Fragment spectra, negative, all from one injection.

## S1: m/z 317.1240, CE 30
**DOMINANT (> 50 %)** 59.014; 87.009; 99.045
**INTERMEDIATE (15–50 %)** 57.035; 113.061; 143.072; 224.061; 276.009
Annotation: Ion formula probably C14H21O8-. Estimated probability 0.57. The spectrum may be mixed. RT 542 s.
Peak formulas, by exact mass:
143.072 C7H11O3-
113.061 C6H9O2-
99.045 C5H7O2-
87.009 C3H3O3-
59.014 C2H3O2-
57.035 C3H5O-

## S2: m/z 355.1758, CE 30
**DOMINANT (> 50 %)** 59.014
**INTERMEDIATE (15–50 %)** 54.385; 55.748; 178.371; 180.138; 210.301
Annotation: Ion formula probably C18H27O7-. A better scan would help confirm this. Some main peaks are unassigned, so the spectrum may be mixed. The spectrum may be mixed. RT 542 s.

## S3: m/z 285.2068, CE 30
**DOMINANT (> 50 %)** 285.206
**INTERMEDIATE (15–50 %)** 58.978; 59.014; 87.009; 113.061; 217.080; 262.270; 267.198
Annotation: Ion formula C16H29O4-; adduct and structure open. A better scan would help confirm this. Estimated probability 0.95. The spectrum may be mixed. RT 542 s.
Peak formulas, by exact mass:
285.206 C16H29O4- precursor
113.061 C6H9O2-
87.009 C3H3O3-
59.014 C2H3O2-

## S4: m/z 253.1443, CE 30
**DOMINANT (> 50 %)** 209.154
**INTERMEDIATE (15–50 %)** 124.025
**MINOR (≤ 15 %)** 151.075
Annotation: Likely formula C14H22O4 ([M-H]-, ion C14H21O4-). Estimated probability 0.87. The spectrum may be mixed. RT 542 s.
Ranked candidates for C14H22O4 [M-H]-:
C=C1C(=O)OC(CCCCCCCC)C1C(=O)O: 0.26
4-methyl-2-octyl-5-oxo-2H-furan-3-carboxylic acid, CCCCCCCCC1OC(=O)C(C)=C1C(=O)O: 0.03
something else: 0.71
Peak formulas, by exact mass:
209.154 C13H21O2- (CO2 lost)

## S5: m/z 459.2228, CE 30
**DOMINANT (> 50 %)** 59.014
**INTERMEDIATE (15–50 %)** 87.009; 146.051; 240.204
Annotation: Ion formula probably C22H35O10-. Estimated probability 0.64. The spectrum may be mixed. RT 543 s.
Peak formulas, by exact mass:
87.009 C3H3O3-
59.014 C2H3O2-

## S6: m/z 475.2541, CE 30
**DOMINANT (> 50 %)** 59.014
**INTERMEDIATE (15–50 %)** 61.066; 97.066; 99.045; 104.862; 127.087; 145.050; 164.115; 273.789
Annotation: Ion formula C23H39O10-; adduct and structure open. A better scan would help confirm this. Estimated probability 0.92. The spectrum may be mixed. RT 543 s.
Peak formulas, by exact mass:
145.050 C6H9O4-
99.045 C5H7O2-
97.066 C6H9O-
61.066 C3H9O-
59.014 C2H3O2-

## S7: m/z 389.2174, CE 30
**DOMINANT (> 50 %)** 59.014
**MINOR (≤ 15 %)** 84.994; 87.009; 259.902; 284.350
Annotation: Ion formula probably C19H33O8-. Estimated probability 0.66. The spectrum may be mixed. RT 543 s.
Peak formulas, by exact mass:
87.009 C3H3O3-
59.014 C2H3O2-

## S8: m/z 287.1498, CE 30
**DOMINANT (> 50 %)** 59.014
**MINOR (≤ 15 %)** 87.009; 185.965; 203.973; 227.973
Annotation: Ion formula probably C14H23O6-. Estimated probability 0.57. The spectrum may be mixed. RT 543 s.
Peak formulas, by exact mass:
87.009 C3H3O3-
59.014 C2H3O2-

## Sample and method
Mass spectrometer: Thermo Orbitrap ID-X Tribrid
Run type: pooled QC
Method: negative mode lipidomics, C18
Sample: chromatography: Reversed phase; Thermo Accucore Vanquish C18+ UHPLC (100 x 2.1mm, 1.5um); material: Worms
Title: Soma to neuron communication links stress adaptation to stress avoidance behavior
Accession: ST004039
